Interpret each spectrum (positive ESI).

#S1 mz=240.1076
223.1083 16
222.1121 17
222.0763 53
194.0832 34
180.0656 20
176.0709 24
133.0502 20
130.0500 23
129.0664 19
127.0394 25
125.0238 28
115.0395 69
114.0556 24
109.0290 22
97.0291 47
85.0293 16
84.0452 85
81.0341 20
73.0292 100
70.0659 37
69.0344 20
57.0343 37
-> Best ion formula, uncertain: C8H18NO7+. Observed at 185 s.
Peak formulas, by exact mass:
  133.0502: C5H9O4+ (C3H9NO3 lost)
  130.0500: C5H8NO3+ (C3H10O4 lost)
  127.0394: C6H7O3+ (C2H11NO4 lost)
  125.0238: C6H5O3+ (C2H13NO4 lost)
  115.0395: C5H7O3+ (C3H11NO4 lost)
  114.0556: C5H8NO2+ (C3H10O5 lost)
  109.0290: C6H5O2+ (C2H13NO5 lost)
  97.0291: C5H5O2+ (C3H13NO5 lost)
  85.0293: C4H5O2+ (C4H13NO5 lost)
  84.0452: C4H6NO+ (C4H12O6 lost)
  81.0341: C5H5O+ (C3H13NO6 lost)
  73.0292: C3H5O2+ (C5H13NO5 lost)
  70.0659: C4H8N+ (C4H10O7 lost)
  69.0344: C4H5O+ (C4H13NO6 lost)
  57.0343: C3H5O+ (C5H13NO6 lost)

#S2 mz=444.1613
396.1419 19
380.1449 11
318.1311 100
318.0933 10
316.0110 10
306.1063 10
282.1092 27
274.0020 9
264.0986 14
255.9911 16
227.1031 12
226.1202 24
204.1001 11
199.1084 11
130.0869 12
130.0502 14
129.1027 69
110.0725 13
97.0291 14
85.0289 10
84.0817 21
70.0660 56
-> Mass differences fit C6H10O5 to 282.1092, C6H12O6 to 264.0986. Small ions: 130.0869 C6H12NO2+, 130.0502 C5H8NO3+, 129.1027 C6H13N2O+, 97.0291 C5H5O2+, 85.0289 C4H5O2+, 84.0817 C5H10N+, 70.0660 C4H8N+. Possible markers: 84.0817 (lysine or pipecolate immonium), 70.0660 (proline immonium). Candidate ion formulas, none certain: C18H26N3O10+ (score 0.41, explains 85%); C19H30N3O5S2+ (score 0.09, explains 88%). Observed at 185 s.

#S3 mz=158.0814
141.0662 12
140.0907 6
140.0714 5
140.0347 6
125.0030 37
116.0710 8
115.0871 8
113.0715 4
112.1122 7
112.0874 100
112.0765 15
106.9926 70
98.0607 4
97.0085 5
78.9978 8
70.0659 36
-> Best ion formula, uncertain: C7H12NO3+. This scan alone may not settle the call. Observed at 185 s.

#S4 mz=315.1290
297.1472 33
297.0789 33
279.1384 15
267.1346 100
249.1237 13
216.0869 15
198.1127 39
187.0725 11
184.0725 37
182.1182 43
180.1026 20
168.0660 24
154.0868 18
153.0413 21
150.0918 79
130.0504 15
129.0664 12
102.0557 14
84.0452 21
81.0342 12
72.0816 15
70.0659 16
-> Small ions: 168.0660 C8H10NO3+, 154.0868 C8H12NO2+, 150.0918 C9H12NO+, 130.0504 C5H8NO3+, 129.0664 C5H9N2O2+, 102.0557 C4H8NO2+, 84.0452 C4H6NO+, 81.0342 C5H5O+, 72.0816 C4H10N+, 70.0659 C4H8N+. Possible markers: 84.0452 (glutamate or glutamine fragment), 70.0659 (proline immonium). Observed at 185 s.

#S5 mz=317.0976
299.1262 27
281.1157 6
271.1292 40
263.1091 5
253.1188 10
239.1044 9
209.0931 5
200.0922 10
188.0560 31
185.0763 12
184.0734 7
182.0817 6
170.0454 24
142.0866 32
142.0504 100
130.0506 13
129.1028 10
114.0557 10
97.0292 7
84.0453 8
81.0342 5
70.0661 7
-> C12H17N2O8+; most likely C12H16N2O8 as [M+H]+. No structure assigned. Observed at 185 s.
Peak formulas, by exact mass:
  239.1044: C11H15N2O4+ (CH2O4 lost)
  209.0931: C10H13N2O3+ (C2H4O5 lost)
  200.0922: C9H14NO4+ (C3H3NO4 lost)
  188.0560: C7H10NO5+ (C5H7NO3 lost)
  182.0817: C9H12NO3+ (C3H5NO5 lost)
  170.0454: C7H8NO4+ (C5H9NO4 lost)
  142.0866: C7H12NO2+ (C5H5NO6 lost)
  142.0504: C6H8NO3+ (C6H9NO5 lost)
  130.0506: C5H8NO3+ (C7H9NO5 lost)
  129.1028: C6H13N2O+ (C6H4O7 lost)
  114.0557: C5H8NO2+
  97.0292: C5H5O2+
  84.0453: C4H6NO+
  81.0342: C5H5O+
  70.0661: C4H8N+

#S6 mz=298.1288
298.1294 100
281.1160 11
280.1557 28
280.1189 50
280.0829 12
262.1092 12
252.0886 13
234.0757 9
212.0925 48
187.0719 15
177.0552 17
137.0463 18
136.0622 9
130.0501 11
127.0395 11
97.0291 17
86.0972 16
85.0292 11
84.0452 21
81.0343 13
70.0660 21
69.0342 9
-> Best ion formula, uncertain: C14H20NO6+. This ion alone may not settle the call. Observed at 186 s.
Peak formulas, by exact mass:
  298.1294: C14H20NO6+ (precursor)
  280.1189: C14H18NO5+ (H2O lost)
  262.1092: C14H16NO4+ (2 H2O lost)
  252.0886: C12H14NO5+ (C2H6O lost)
  212.0925: C10H14NO4+ (C4H6O2 lost)
  177.0552: C10H9O3+ (C4H11NO3 lost)
  130.0501: C5H8NO3+ (C9H12O3 lost)
  127.0395: C6H7O3+ (C8H13NO3 lost)
  97.0291: C5H5O2+
  86.0972: C5H12N+
  85.0292: C4H5O2+
  84.0452: C4H6NO+
  81.0343: C5H5O+
  70.0660: C4H8N+
  69.0342: C4H5O+

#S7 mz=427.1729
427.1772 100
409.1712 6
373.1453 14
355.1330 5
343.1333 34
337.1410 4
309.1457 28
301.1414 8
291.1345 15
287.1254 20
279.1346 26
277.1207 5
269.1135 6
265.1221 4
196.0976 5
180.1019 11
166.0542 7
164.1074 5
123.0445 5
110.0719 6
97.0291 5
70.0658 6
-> Reads as calcium adduct ion (CaC16H32N2O7Na+). Observed at 186 s.

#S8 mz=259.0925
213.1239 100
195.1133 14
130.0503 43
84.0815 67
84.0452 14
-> C10H15N2O6+; most likely C10H14N2O6 as [M+H]+. No structure assigned. Likely class: Carboxylic acids and derivatives. Observed at 186 s.
Peak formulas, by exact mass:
  130.0503: C5H8NO3+ (C5H7NO3 lost)
  84.0815: C5H10N+ (C5H5NO6 lost)
  84.0452: C4H6NO+ (C6H9NO5 lost)

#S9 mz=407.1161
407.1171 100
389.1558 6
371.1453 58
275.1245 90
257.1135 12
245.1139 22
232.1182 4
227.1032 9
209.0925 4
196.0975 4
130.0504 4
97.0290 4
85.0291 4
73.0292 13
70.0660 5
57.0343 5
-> Best ion formula, uncertain: C14H24NaO12+. This ion alone may not settle the call. Some main peaks are unassigned, so the spectrum may be mixed. Observed at 186 s.

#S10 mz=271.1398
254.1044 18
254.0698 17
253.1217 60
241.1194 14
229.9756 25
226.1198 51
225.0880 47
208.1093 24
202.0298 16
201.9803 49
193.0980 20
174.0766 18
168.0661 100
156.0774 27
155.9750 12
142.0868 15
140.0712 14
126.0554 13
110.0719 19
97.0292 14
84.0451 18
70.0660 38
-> Mass differences fit CH3NO to 226.1198. Small ions: 168.0661 C8H10NO3+, 156.0774 C6H10N3O2+, 142.0868 C7H12NO2+, 140.0712 C7H10NO2+, 126.0554 C6H8NO2+, 110.0719 C5H8N3+, 84.0451 C4H6NO+, 70.0660 C4H8N+. Possible markers: 110.0719 (histidine immonium), 84.0451 (glutamate or glutamine fragment), 70.0660 (proline immonium). Observed at 186 s.

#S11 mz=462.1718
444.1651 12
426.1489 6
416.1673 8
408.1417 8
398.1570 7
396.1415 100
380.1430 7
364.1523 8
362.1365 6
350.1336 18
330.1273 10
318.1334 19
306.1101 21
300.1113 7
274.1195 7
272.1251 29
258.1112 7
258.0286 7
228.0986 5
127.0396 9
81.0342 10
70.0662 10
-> Best ion formula, uncertain: C18H28N3O11+. This ion alone may not settle the call. Observed at 186 s.
Peak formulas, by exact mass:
  416.1673: C17H26N3O9+ (CH2O2 lost)
  408.1417: C18H22N3O8+ (3 H2O lost)
  398.1570: C17H24N3O8+ (CH2O2 + H2O lost)
  396.1415: C17H22N3O8+ (CH6O3 lost)
  364.1523: C17H22N3O6+ (CH6O5 lost)
  362.1365: C17H20N3O6+ (CH8O5 lost)
  350.1336: C13H22N2O9+•
  318.1334: C14H22O8+•
  306.1101: C16H18O6+•
  272.1251: C11H18N3O5+ (C7H10O6 lost)
  228.0986: C9H14N3O4+
  127.0396: C6H7O3+
  81.0342: C5H5O+
  70.0662: C4H8N+

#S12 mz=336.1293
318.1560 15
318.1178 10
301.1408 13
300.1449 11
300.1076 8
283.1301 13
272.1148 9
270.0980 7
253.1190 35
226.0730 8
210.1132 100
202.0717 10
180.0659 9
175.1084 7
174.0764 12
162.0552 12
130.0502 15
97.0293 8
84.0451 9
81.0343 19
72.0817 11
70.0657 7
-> Mass differences fit C6H10O5 to 174.0764. Small ions: 130.0502 C5H8NO3+, 97.0293 C5H5O2+, 84.0451 C4H6NO+, 81.0343 C5H5O+, 72.0817 C4H10N+, 70.0657 C4H8N+. Observed at 186 s.

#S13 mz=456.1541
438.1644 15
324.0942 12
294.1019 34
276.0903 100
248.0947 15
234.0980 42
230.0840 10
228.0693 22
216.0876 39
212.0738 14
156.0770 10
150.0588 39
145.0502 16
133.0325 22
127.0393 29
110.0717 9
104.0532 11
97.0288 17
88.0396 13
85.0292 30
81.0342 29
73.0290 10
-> Mass differences fit C6H10O5 to 294.1019. Small ions: 156.0770 C6H10N3O2+, 145.0502 C6H9O4+, 127.0393 C6H7O3+, 110.0717 C5H8N3+, 97.0288 C5H5O2+, 88.0396 C3H6NO2+, 85.0292 C4H5O2+, 81.0342 C5H5O+, 73.0290 C3H5O2+. Candidate ion formulas, none certain: C18H26N5O7S+ (score 0.17, explains 96%). Observed at 186 s.

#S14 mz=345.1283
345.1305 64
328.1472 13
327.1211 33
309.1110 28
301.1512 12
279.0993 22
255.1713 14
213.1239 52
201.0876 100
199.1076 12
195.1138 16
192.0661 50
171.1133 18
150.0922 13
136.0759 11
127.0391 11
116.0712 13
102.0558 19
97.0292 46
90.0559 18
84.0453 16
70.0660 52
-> Best ion formula, uncertain: C14H21N2O8+. This ion alone may not settle the call. Observed at 186 s.
Peak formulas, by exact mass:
  345.1305: C14H21N2O8+ (precursor)
  327.1211: C14H19N2O7+ (H2O lost)
  279.0993: C13H15N2O5+ (CH6O3 lost)
  213.1239: C10H17N2O3+ (C4H4O5 lost)
  201.0876: C8H13N2O4+ (C6H8O4 lost)
  195.1138: C10H15N2O2+ (C4H6O6 lost)
  192.0661: C10H10NO3+ (C4H11NO5 lost)
  171.1133: C8H15N2O2+ (C6H6O6 lost)
  150.0922: C9H12NO+ (C5H9NO7 lost)
  136.0759: C8H10NO+
  127.0391: C6H7O3+
  116.0712: C5H10NO2+
  102.0558: C4H8NO2+
  97.0292: C5H5O2+
  90.0559: C3H8NO2+
  84.0453: C4H6NO+
  70.0660: C4H8N+

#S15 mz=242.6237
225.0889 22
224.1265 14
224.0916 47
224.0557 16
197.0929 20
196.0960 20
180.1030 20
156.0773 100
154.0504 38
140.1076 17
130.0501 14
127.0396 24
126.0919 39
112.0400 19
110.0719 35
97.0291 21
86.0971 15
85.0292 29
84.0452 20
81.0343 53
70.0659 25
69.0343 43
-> Not annotated. Observed at 186 s.

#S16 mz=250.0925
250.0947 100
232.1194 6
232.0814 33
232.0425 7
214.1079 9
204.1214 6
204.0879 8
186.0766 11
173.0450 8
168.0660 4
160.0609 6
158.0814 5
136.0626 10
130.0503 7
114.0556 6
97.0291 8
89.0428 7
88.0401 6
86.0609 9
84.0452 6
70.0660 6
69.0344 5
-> Mass differences fit CH2O2 to 204.0879, CH2O2 + H2O to 186.0766, C6H10O5 to 88.0401. Small ions: 136.0626 C5H6N5+, 130.0503 C5H8NO3+, 114.0556 C5H8NO2+, 97.0291 C5H5O2+, 88.0401 C3H6NO2+, 86.0609 C4H8NO+, 84.0452 C4H6NO+, 70.0660 C4H8N+, 69.0344 C4H5O+. Possible markers: 136.0626 (protonated adenine), 84.0452 (glutamate or glutamine fragment), 70.0660 (proline immonium). Observed at 186 s.

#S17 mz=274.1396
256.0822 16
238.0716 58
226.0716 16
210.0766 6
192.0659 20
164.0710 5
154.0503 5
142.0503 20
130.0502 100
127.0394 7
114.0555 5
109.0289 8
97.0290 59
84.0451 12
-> Best ion formula, uncertain: C11H20N3O5+. This ion alone may not settle the call. Observed at 186 s.
Peak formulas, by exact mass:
  210.0766: C10H12NO4+ (CH8N2O lost)
  192.0659: C10H10NO3+ (CH10N2O2 lost)
  164.0710: C9H10NO2+ (C2H10N2O3 lost)
  154.0503: C7H8NO3+ (C4H12N2O2 lost)
  142.0503: C6H8NO3+ (C5H12N2O2 lost)
  130.0502: C5H8NO3+ (C6H12N2O2 lost)
  127.0394: C6H7O3+ (C5H13N3O2 lost)
  114.0555: C5H8NO2+ (C6H12N2O3 lost)
  109.0289: C6H5O2+ (C5H15N3O3 lost)
  97.0290: C5H5O2+ (C6H15N3O3 lost)
  84.0451: C4H6NO+ (C7H14N2O4 lost)

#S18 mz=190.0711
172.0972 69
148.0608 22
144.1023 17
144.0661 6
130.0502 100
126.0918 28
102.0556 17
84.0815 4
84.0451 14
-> [M+H]+ of C7H11NO5; best candidate, uncertain: N-acetyl-dl-glutamic acid, CC(=O)NC(CCC(=O)O)C(=O)O. Likely class: Carboxylic acids and derivatives. Observed at 187 s.
Candidates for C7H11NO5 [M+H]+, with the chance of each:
  N-acetyl-dl-glutamic acid, CC(=O)NC(CCC(=O)O)C(=O)O 57%
  something else 43%
Peak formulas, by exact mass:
  148.0608: C5H10NO4+ (C2H2O lost)
  144.0661: C6H10NO3+ (CH2O2 lost)
  130.0502: C5H8NO3+ (C2H4O2 lost)
  102.0556: C4H8NO2+ (C3H4O3 lost)
  84.0815: C5H10N+ (C2H2O5 lost)
  84.0451: C4H6NO+ (C3H6O4 lost)

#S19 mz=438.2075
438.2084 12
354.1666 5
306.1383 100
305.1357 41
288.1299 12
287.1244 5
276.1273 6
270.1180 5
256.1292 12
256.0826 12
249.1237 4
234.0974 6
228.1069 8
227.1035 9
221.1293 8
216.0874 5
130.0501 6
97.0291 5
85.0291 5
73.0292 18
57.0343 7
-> Small ions: 130.0501 C5H8NO3+, 97.0291 C5H5O2+, 85.0291 C4H5O2+, 73.0292 C3H5O2+, 57.0343 C3H5O+. Observed at 187 s.

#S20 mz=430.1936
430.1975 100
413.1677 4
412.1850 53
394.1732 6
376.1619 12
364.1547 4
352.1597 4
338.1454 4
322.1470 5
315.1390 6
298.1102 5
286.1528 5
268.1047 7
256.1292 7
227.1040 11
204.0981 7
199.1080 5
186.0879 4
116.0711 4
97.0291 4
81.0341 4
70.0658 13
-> Best ion formula, uncertain: C17H28N5O8+. Observed at 187 s.
Peak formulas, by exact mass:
  430.1975: C17H28N5O8+ (precursor)
  413.1677: C17H25N4O8+ (NH3 lost)
  412.1850: C17H26N5O7+ (H2O lost)
  394.1732: C17H24N5O6+ (2 H2O lost)
  376.1619: C17H22N5O5+ (3 H2O lost)
  286.1528: C11H20N5O4+ (C6H8O4 lost)
  227.1040: C10H15N2O4+
  204.0981: C7H14N3O4+
  199.1080: C9H15N2O3+
  186.0879: C7H12N3O3+
  116.0711: C5H10NO2+
  97.0291: C5H5O2+
  81.0341: C5H5O+
  70.0658: C4H8N+

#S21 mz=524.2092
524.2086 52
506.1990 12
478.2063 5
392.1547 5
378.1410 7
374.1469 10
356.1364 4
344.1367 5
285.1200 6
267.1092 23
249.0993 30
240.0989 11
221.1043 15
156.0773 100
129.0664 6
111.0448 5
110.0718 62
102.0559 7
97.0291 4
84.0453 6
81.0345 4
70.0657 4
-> Small ions: 156.0773 C6H10N3O2+, 129.0664 C5H9N2O2+, 111.0448 C6H7O2+, 110.0718 C5H8N3+, 102.0559 C4H8NO2+, 84.0453 C4H6NO+. Possible markers: 110.0718 (histidine immonium). Candidate ion formulas, none certain: C21H30N7O9+ (score 0.21, explains 95%). Observed at 187 s.

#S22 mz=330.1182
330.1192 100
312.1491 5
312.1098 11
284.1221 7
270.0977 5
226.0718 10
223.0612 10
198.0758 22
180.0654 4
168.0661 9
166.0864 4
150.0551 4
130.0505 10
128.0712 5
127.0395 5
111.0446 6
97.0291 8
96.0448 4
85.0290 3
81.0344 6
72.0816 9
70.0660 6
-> Mass differences fit H2O to 312.1098, C2H4O2 to 270.0977, C6H10O5 to 168.0661, C8H13NO5 to 127.0395. Small ions: 168.0661 C8H10NO3+, 130.0505 C5H8NO3+, 128.0712 C6H10NO2+, 127.0395 C6H7O3+, 111.0446 C6H7O2+, 97.0291 C5H5O2+, 96.0448 C5H6NO+, 85.0290 C4H5O2+, 81.0344 C5H5O+, 72.0816 C4H10N+, 70.0660 C4H8N+. Possible markers: 70.0660 (proline immonium). Observed at 187 s.

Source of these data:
Source given for the study: cereal vinegar sediment (food)
MS platform: Q Exactive HF-X
Method: positive mode, HSS T3, Q Exactive HF-X
Material: cereal vinegar sediment
Extract: 80% methanol
Data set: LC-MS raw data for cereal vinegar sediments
